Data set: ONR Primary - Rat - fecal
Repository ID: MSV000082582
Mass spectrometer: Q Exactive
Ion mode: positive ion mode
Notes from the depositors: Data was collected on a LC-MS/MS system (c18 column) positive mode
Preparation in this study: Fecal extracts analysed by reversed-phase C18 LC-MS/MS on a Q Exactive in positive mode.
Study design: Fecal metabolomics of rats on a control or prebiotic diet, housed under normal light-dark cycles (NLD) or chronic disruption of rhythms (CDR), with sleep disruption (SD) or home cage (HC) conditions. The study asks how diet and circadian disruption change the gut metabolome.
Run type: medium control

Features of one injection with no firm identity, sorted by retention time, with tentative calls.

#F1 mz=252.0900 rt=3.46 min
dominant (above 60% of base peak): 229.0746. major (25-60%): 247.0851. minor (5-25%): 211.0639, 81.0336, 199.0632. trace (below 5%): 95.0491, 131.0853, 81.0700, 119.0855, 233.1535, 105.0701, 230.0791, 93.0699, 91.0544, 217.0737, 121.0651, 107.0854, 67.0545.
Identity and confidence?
Likely metal adduct ion.

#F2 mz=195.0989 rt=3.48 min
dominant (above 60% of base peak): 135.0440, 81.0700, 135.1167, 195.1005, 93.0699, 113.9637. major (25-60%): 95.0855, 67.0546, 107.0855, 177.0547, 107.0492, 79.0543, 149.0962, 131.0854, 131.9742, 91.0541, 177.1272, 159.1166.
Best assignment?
Ion formula probably C9H16NaO3+. This spectrum alone may not be enough to confirm it.
Peak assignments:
  m/z 195.1005 C9H16NaO3+ precursor
  m/z 107.0855 C8H11+
  m/z 107.0492 C7H7O+
  m/z 95.0855 C7H11+
  m/z 93.0699 C7H9+
  m/z 91.0541 C7H7+
  m/z 81.0700 C6H9+
  m/z 79.0543 C6H7+
  m/z 67.0546 C5H7+

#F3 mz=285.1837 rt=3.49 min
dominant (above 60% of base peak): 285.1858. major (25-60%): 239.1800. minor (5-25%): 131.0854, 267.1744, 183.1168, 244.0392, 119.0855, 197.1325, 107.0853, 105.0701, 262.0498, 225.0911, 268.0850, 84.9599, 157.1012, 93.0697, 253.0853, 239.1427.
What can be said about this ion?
Ion formula probably C19H25O2+.
Peak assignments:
  m/z 285.1858 C19H25O2+ precursor
  m/z 267.1744 C19H23O+
  m/z 239.1800 C18H23+
  m/z 239.1427 C17H19O+
  m/z 197.1325 C15H17+
  m/z 183.1168 C14H15+
  m/z 157.1012 C12H13+
  m/z 131.0854 C10H11+
  m/z 119.0855 C9H11+
  m/z 107.0853 C8H11+
  m/z 105.0701 C8H9+
  m/z 93.0697 C7H9+

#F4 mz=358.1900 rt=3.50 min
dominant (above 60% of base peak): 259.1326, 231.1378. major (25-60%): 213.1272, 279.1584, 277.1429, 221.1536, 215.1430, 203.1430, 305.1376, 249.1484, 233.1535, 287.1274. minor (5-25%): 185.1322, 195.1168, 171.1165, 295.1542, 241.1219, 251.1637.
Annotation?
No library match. No formula scored well. Fragments with one fitting formula: 171.1165 C13H15+.

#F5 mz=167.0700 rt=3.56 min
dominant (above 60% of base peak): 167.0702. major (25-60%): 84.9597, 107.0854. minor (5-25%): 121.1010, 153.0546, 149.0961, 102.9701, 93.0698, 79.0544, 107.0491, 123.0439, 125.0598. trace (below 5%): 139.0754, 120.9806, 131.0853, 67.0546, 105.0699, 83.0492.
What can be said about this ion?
Composition C9H11O3+; not identified further.

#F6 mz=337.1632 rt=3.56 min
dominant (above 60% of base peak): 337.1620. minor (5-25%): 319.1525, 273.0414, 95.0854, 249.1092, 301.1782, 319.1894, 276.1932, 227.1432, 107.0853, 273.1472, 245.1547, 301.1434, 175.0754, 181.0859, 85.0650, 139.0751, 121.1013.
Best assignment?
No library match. No formula scored well. Precursor loses H2O to 319.1525, 2 H2O to 301.1434, CH2O2 + H2O to 273.1472. Fragments with one fitting formula: 121.1013 C9H13+, 107.0853 C8H11+, 95.0854 C7H11+, 85.0650 C5H9O+.

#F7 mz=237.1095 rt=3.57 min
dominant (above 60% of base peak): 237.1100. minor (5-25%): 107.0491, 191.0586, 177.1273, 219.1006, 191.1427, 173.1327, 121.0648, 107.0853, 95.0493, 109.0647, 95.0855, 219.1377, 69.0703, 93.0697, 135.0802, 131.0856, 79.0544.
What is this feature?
Ion formula probably C11H18NaO4+. This spectrum alone may not be enough to confirm it.
Peak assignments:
  m/z 237.1100 C11H18NaO4+ precursor
  m/z 135.0802 C9H11O+
  m/z 131.0856 C10H11+
  m/z 121.0648 C8H9O+
  m/z 109.0647 C7H9O+
  m/z 107.0853 C8H11+
  m/z 107.0491 C7H7O+
  m/z 95.0855 C7H11+
  m/z 95.0493 C6H7O+
  m/z 93.0697 C7H9+
  m/z 79.0544 C6H7+
  m/z 69.0703 C5H9+

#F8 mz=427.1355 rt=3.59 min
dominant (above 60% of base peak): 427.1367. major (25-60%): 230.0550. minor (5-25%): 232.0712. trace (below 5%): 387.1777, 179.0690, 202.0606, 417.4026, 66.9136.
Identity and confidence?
C21H24NaO8+; most likely C21H24O8 as [M+Na]+. No structure assigned. A better scan would help confirm this.
Peak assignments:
  m/z 427.1367 C21H24NaO8+ precursor
  m/z 232.0712 C11H13NaO4+•
  m/z 230.0550 C11H11NaO4+•
Ranked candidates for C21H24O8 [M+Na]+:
  COc1cc(C=CCO)ccc1OC(CO)C(=O)c1cc(OC)c(O)c(OC)c1 (in silico) 13%
  Nitidanin, COc1cc(C2Oc3cc(C=CCO)cc(OC)c3OC2CO)cc(OC)c1O 3%
  other 84%

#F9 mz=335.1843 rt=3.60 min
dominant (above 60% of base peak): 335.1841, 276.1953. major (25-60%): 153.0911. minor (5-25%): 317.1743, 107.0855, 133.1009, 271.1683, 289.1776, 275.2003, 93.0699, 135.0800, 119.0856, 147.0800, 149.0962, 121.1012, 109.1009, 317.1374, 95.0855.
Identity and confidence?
Composition C19H27O5+; not identified further. A better scan would help confirm this.
Peak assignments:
  m/z 335.1841 C19H27O5+ precursor
  m/z 317.1743 C19H25O4+
  m/z 271.1683 C18H23O2+
  m/z 153.0911 C9H13O2+
  m/z 149.0962 C10H13O+
  m/z 147.0800 C10H11O+
  m/z 135.0800 C9H11O+
  m/z 133.1009 C10H13+
  m/z 121.1012 C9H13+
  m/z 119.0856 C9H11+
  m/z 109.1009 C8H13+
  m/z 107.0855 C8H11+
  m/z 95.0855 C7H11+
  m/z 93.0699 C7H9+

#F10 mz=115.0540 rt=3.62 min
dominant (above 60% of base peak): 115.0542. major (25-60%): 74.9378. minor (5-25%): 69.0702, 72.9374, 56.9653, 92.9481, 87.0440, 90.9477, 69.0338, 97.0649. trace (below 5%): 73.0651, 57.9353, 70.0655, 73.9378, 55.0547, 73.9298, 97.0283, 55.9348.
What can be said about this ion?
Composition C9H7+; not identified further. This ion alone may not settle the call.

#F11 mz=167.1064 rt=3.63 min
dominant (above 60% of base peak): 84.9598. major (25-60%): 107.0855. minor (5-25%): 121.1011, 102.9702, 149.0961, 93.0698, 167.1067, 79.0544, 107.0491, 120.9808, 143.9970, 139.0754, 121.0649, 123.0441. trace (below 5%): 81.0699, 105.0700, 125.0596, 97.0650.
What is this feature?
C10H15O2+; most likely C10H14O2 as [M+H]+. No structure assigned.
Peak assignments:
  m/z 167.1067 C10H15O2+ precursor
  m/z 149.0961 C10H13O+
  m/z 139.0754 C8H11O2+
  m/z 125.0596 C7H9O2+
  m/z 123.0441 C7H7O2+
  m/z 121.1011 C9H13+
  m/z 121.0649 C8H9O+
  m/z 107.0855 C8H11+
  m/z 107.0491 C7H7O+
  m/z 105.0700 C8H9+
  m/z 93.0698 C7H9+
  m/z 81.0699 C6H9+
  m/z 79.0544 C6H7+

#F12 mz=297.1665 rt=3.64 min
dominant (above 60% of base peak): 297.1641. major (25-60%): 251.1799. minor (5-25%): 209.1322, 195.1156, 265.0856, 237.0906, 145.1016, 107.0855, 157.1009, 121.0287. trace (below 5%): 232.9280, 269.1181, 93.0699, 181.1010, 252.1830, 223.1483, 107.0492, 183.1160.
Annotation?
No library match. Formula candidates: C20H25S+ (54% of fragment height). If C20H25S+: main product ions: 251.1799 C19H23+, 223.1483 C17H19+, 209.1322 C16H17+, 183.1160 C14H15+, 181.1010 C14H13+, 157.1009 C12H13+, 145.1016 C11H13+, 107.0855 C8H11+, 93.0699 C7H9+.

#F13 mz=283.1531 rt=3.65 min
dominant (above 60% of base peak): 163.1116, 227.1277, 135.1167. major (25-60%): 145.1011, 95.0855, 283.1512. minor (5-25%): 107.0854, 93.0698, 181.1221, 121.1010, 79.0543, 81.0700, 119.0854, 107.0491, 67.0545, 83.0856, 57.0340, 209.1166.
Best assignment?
C15H23O5+; most likely C15H22O5 as [M+H]+. No structure assigned.
Peak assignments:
  m/z 283.1512 C15H23O5+ precursor
  m/z 227.1277 C12H19O4+
  m/z 209.1166 C12H17O3+
  m/z 181.1221 C11H17O2+
  m/z 163.1116 C11H15O+
  m/z 145.1011 C11H13+
  m/z 135.1167 C10H15+
  m/z 121.1010 C9H13+
  m/z 119.0854 C9H11+
  m/z 107.0854 C8H11+
  m/z 107.0491 C7H7O+
  m/z 95.0855 C7H11+
  m/z 93.0698 C7H9+
  m/z 83.0856 C6H11+
  m/z 81.0700 C6H9+
  m/z 79.0543 C6H7+
  m/z 67.0545 C5H7+
  m/z 57.0340 C3H5O+

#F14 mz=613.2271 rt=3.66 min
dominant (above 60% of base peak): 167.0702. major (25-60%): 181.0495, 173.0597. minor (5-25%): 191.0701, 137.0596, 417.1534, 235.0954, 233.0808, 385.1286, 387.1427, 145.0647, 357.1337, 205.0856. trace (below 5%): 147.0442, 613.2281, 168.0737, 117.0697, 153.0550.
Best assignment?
Ion formula probably C32H37O12+.
Peak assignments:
  m/z 613.2281 C32H37O12+ precursor
  m/z 417.1534 C22H25O8+
  m/z 387.1427 C21H23O7+
  m/z 385.1286 C21H21O7+
  m/z 357.1337 C20H21O6+
  m/z 235.0954 C13H15O4+
  m/z 233.0808 C13H13O4+
  m/z 205.0856 C12H13O3+
  m/z 191.0701 C11H11O3+
  m/z 181.0495 C9H9O4+
  m/z 173.0597 C11H9O2+
  m/z 167.0702 C9H11O3+
  m/z 147.0442 C9H7O2+
  m/z 145.0647 C10H9O+
  m/z 137.0596 C8H9O2+

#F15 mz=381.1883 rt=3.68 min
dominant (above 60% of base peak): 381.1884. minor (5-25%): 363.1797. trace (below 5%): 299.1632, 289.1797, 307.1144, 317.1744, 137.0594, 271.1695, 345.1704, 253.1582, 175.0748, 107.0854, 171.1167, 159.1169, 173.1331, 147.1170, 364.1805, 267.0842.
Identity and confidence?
Ion formula probably C18H30NaO7+. This ion alone may not settle the call.

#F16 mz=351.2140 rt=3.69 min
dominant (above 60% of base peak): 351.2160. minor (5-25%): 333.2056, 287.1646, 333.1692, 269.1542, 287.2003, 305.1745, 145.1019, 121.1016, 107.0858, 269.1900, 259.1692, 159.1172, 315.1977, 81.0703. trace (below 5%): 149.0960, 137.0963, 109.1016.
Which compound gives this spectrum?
Composition C18H32NaO5+; not identified further. This ion alone may not settle the call.
Peak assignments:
  m/z 351.2160 C18H32NaO5+ precursor
  m/z 259.1692 C17H23O2+
  m/z 159.1172 C12H15+
  m/z 149.0960 C10H13O+
  m/z 145.1019 C11H13+
  m/z 137.0963 C9H13O+
  m/z 121.1016 C9H13+
  m/z 109.1016 C8H13+
  m/z 107.0858 C8H11+
  m/z 81.0703 C6H9+

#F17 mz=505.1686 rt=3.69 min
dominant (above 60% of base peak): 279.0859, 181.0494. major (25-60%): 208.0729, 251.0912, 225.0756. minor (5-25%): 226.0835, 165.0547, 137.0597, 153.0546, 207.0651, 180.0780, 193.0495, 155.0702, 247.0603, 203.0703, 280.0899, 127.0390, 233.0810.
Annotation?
Ion formula probably C25H29O11+.
Peak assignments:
  m/z 279.0859 C14H15O6+
  m/z 251.0912 C13H15O5+
  m/z 247.0603 C13H11O5+
  m/z 233.0810 C13H13O4+
  m/z 226.0835 C11H14O5+•
  m/z 225.0756 C11H13O5+
  m/z 208.0729 C11H12O4+•
  m/z 207.0651 C11H11O4+
  m/z 203.0703 C12H11O3+
  m/z 193.0495 C10H9O4+
  m/z 181.0494 C9H9O4+
  m/z 180.0780 C10H12O3+•
  m/z 165.0547 C9H9O3+
  m/z 155.0702 C8H11O3+
  m/z 153.0546 C8H9O3+
  m/z 137.0597 C8H9O2+
  m/z 127.0390 C6H7O3+

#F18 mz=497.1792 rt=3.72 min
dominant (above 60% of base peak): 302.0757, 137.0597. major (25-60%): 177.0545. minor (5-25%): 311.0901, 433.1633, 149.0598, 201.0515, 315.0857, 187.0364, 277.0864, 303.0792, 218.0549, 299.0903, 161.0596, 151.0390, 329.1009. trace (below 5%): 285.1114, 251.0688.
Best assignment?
C27H29O9+; most likely C27H28O9 as [M+H]+. No structure assigned.
Peak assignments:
  m/z 433.1633 C26H25O6+
  m/z 329.1009 C18H17O6+
  m/z 315.0857 C17H15O6+
  m/z 299.0903 C17H15O5+
  m/z 285.1114 C17H17O4+
  m/z 277.0864 C18H13O3+
  m/z 177.0545 C10H9O3+
  m/z 161.0596 C10H9O2+
  m/z 151.0390 C8H7O3+
  m/z 149.0598 C9H9O2+
  m/z 137.0597 C8H9O2+

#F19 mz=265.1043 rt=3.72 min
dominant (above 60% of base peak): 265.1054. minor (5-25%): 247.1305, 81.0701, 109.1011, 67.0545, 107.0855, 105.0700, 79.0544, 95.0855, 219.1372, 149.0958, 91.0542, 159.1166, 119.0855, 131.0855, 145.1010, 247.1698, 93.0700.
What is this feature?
Composition C12H18NaO5+; not identified further. This ion alone may not settle the call.
Peak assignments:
  m/z 265.1054 C12H18NaO5+ precursor
  m/z 149.0958 C10H13O+
  m/z 145.1010 C11H13+
  m/z 131.0855 C10H11+
  m/z 119.0855 C9H11+
  m/z 109.1011 C8H13+
  m/z 107.0855 C8H11+
  m/z 105.0700 C8H9+
  m/z 95.0855 C7H11+
  m/z 93.0700 C7H9+
  m/z 91.0542 C7H7+
  m/z 81.0701 C6H9+
  m/z 79.0544 C6H7+
  m/z 67.0545 C5H7+

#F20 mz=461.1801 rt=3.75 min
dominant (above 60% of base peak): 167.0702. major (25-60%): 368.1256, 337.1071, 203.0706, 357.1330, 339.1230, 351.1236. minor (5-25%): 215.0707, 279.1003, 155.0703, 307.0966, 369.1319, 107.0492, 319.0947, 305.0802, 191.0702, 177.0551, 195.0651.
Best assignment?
C24H29O9+; most likely C24H28O9 as [M+H]+. No structure assigned.
Peak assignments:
  m/z 368.1256 C21H20O6+•
  m/z 357.1330 C20H21O6+
  m/z 351.1236 C21H19O5+
  m/z 339.1230 C20H19O5+
  m/z 215.0707 C13H11O3+
  m/z 203.0706 C12H11O3+
  m/z 195.0651 C10H11O4+
  m/z 191.0702 C11H11O3+
  m/z 177.0551 C10H9O3+
  m/z 167.0702 C9H11O3+
  m/z 155.0703 C8H11O3+
  m/z 107.0492 C7H7O+

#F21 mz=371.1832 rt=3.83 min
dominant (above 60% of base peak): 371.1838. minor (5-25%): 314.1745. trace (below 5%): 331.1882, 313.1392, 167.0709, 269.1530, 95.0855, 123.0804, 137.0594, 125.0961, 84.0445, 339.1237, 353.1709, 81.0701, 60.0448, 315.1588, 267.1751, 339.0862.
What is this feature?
Ion formula probably C20H28NaO5+. A better scan would help confirm this.
Peak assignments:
  m/z 371.1838 C20H28NaO5+ precursor
  m/z 315.1588 C19H23O4+
  m/z 269.1530 C18H21O2+
  m/z 267.1751 C19H23O+
  m/z 167.0709 C9H11O3+
  m/z 137.0594 C8H9O2+
  m/z 125.0961 C8H13O+
  m/z 123.0804 C8H11O+
  m/z 95.0855 C7H11+
  m/z 81.0701 C6H9+

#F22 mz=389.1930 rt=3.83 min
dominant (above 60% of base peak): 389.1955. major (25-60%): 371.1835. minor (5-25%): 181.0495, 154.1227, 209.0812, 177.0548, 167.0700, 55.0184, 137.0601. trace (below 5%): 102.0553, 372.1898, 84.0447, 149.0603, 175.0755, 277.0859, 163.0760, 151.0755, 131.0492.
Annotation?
Ion formula probably C20H30NaO6+.
Peak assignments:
  m/z 389.1955 C20H30NaO6+ precursor
  m/z 371.1835 C20H28NaO5+
  m/z 209.0812 C11H13O4+
  m/z 181.0495 C9H9O4+
  m/z 177.0548 C10H9O3+
  m/z 175.0755 C11H11O2+
  m/z 167.0700 C9H11O3+
  m/z 163.0760 C10H11O2+
  m/z 151.0755 C9H11O2+
  m/z 149.0603 C9H9O2+
  m/z 137.0601 C8H9O2+
  m/z 131.0492 C9H7O+
  m/z 55.0184 C3H3O+

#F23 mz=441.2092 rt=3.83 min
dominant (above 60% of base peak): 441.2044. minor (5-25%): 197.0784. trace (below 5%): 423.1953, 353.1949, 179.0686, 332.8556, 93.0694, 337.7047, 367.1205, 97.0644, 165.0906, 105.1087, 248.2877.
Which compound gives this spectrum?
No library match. No formula scored well. Fragments with one fitting formula: 97.0644 C6H9O+, 93.0694 C7H9+.

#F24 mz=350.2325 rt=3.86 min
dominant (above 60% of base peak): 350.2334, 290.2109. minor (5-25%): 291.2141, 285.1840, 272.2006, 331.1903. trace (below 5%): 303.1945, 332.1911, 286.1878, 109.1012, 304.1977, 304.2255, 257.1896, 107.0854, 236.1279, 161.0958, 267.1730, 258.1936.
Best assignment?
Ion formula probably C20H32NO4+.
Peak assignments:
  m/z 350.2334 C20H32NO4+ precursor
  m/z 303.1945 C19H27O3+
  m/z 290.2109 C18H28NO2+
  m/z 285.1840 C19H25O2+
  m/z 272.2006 C18H26NO+

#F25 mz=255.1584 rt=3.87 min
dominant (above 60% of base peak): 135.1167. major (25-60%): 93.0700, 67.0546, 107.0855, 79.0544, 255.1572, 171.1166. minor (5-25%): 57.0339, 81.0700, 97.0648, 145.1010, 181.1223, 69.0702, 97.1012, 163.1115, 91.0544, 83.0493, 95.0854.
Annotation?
C14H23O4+; most likely C14H22O4 as [M+H]+. No structure assigned.
Peak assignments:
  m/z 255.1572 C14H23O4+ precursor
  m/z 181.1223 C11H17O2+
  m/z 171.1166 C13H15+
  m/z 163.1115 C11H15O+
  m/z 145.1010 C11H13+
  m/z 135.1167 C10H15+
  m/z 107.0855 C8H11+
  m/z 97.1012 C7H13+
  m/z 97.0648 C6H9O+
  m/z 95.0854 C7H11+
  m/z 93.0700 C7H9+
  m/z 91.0544 C7H7+
  m/z 83.0493 C5H7O+
  m/z 81.0700 C6H9+
  m/z 79.0544 C6H7+
  m/z 69.0702 C5H9+
  m/z 67.0546 C5H7+
  m/z 57.0339 C3H5O+
